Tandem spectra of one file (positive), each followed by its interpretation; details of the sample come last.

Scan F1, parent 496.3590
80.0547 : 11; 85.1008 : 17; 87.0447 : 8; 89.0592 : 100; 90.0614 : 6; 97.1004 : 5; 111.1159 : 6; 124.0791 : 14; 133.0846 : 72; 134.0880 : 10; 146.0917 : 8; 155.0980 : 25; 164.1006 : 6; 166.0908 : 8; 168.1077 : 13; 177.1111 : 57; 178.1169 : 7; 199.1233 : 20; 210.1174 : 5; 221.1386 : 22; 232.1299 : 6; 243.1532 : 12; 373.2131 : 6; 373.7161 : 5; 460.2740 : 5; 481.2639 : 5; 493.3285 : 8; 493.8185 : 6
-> By mass alone: 146.0917 C5H12N3O2+, 89.0592 C4H9O2+, 85.1008 C6H13+. Commonly read as 89.0592 (polyethylene glycol unit), though other structures fit. It comes off at 7.5 min.

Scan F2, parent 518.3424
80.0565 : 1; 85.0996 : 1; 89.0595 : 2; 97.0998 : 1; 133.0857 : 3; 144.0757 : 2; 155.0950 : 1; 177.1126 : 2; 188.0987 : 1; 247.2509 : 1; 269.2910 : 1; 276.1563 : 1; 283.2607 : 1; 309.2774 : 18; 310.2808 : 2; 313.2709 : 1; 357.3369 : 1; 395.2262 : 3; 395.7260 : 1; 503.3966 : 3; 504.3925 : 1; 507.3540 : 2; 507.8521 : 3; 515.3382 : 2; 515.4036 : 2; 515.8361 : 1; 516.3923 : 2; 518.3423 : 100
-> By mass alone: 144.0757 C5H10N3O2+, 133.0857 C6H13O3+, 89.0595 C4H9O2+. It comes off at 7.5 min.

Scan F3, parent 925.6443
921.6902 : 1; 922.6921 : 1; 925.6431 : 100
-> Best ion formula, uncertain: C46H94NaO16+. Another ion of the same compound would help confirm this. It comes off at 7.6 min.

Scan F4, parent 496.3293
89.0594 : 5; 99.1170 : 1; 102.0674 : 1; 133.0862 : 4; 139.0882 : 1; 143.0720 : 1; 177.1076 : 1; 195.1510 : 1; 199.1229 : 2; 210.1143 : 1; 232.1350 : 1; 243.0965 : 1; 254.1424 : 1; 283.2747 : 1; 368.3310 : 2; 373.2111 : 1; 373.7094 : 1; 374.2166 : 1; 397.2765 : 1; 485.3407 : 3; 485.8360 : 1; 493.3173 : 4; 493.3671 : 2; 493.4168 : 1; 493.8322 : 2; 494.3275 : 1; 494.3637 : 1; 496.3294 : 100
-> By mass alone: 99.1170 C7H15+, 89.0594 C4H9O2+. Commonly read as 89.0594 (polyethylene glycol unit), though other structures fit. It comes off at 7.6 min.

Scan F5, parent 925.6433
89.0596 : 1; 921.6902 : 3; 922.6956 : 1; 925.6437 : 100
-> Best ion formula, uncertain: C46H94NaO16+. Another ion of the same compound would help confirm this. It comes off at 7.6 min.

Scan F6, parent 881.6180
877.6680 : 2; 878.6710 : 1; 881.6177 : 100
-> Best ion formula, uncertain: C44H90NaO15+. Another ion of the same compound would help confirm this. It comes off at 7.6 min.

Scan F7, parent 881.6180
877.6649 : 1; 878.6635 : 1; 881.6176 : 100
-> Best ion formula, uncertain: C44H90NaO15+. Another ion of the same compound would help confirm this. It comes off at 7.6 min.

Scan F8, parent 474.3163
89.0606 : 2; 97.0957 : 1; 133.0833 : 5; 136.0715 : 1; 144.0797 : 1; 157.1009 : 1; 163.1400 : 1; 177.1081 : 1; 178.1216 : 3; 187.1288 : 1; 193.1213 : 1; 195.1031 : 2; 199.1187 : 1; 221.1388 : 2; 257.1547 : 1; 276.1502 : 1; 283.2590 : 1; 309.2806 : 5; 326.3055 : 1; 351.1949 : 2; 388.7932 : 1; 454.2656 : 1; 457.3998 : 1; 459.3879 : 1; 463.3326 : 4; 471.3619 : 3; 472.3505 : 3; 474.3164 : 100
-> By mass alone: 157.1009 C12H13+, 144.0797 C10H10N+. It comes off at 7.6 min.

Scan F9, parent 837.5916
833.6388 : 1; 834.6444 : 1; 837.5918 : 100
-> Best ion formula, uncertain: C42H86NaO14+. Another ion of the same compound would help confirm this. It comes off at 7.6 min.

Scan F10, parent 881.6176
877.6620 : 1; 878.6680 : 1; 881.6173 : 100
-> Best ion formula, uncertain: C44H90NaO15+. Another ion of the same compound would help confirm this. It comes off at 7.6 min.

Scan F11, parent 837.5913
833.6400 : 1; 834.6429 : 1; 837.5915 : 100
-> Best ion formula, uncertain: C42H86NaO14+. Another ion of the same compound would help confirm this. It comes off at 7.6 min.

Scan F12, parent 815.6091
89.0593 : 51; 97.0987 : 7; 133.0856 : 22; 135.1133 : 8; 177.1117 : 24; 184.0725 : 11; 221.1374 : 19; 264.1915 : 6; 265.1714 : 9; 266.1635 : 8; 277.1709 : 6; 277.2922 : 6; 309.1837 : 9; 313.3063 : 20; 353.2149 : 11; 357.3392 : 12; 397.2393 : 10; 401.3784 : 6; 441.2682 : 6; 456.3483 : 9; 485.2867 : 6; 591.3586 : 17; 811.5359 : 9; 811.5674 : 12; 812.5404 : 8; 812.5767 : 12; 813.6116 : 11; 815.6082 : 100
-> Ion C42H87O14+, likely [M+H]+ of C42H86O14; structure open. This scan alone may not settle the call. It comes off at 7.6 min.
Candidates for C42H86O14 [M+H]+, with the chance of each: CCCCCCCCCCCCCCCCOCCOCCOCCOCCOCCOCCOCCOCCOCCOCCOCCOCCOCCO: 28%; other: 72%

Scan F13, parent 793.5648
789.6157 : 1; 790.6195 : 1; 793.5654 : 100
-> Best ion formula, uncertain: C40H82NaO13+. Another ion of the same compound would help confirm this. It comes off at 7.6 min.

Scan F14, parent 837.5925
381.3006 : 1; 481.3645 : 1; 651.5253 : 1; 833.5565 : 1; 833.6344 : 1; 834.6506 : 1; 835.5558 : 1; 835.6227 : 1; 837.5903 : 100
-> Best ion formula, uncertain: C42H86NaO14+. Another ion of the same compound would help confirm this. It comes off at 7.6 min.

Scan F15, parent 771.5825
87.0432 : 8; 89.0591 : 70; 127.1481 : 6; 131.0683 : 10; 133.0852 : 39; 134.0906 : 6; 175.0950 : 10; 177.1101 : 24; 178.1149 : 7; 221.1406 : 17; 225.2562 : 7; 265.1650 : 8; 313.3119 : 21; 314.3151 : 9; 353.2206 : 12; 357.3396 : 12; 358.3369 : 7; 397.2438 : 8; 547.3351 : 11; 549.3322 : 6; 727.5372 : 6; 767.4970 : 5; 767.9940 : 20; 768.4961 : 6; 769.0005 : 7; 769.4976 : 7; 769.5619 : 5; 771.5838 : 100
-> Best ion formula, uncertain: C40H83O13+. This scan alone may not settle the call. It comes off at 7.6 min.

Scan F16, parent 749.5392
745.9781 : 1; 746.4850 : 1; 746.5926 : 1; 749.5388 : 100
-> Best ion formula, uncertain: C38H78NaO12+. Another ion of the same compound would help confirm this. It comes off at 7.6 min.

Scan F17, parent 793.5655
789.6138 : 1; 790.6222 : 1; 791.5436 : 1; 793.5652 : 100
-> Best ion formula, uncertain: C40H82NaO13+. Another ion of the same compound would help confirm this. It comes off at 7.6 min.

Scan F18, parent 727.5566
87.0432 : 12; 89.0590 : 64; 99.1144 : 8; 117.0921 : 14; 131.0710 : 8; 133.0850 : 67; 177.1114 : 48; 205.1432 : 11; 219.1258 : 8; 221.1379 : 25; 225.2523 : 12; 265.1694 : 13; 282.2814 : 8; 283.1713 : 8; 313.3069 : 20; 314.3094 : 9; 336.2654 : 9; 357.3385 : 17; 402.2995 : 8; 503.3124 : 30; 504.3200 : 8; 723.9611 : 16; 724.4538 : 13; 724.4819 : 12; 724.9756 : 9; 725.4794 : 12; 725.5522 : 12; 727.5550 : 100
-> Ion C38H79O12+, likely [M+H]+ of C38H78O12; structure open. It comes off at 7.7 min.

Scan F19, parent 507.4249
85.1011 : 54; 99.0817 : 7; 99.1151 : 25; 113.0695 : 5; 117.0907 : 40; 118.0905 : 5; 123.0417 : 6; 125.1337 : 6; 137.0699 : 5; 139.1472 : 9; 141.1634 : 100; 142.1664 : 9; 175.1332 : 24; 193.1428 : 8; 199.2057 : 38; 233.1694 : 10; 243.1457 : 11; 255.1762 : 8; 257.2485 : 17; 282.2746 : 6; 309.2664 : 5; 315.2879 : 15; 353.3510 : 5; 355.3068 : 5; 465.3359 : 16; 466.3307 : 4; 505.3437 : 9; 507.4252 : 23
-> Ion C28H59O7+, likely [M+H]+ of C28H58O7; structure open. Likely class: Organooxygen compounds. It comes off at 7.7 min.
Candidates for C28H58O7 [M+H]+, with the chance of each: CCCCCCCCCCOCC(C)OCC(C)OCC(C)OCC(C)OCC(C)OCC(C)O (in silico): 13%; other: 87%
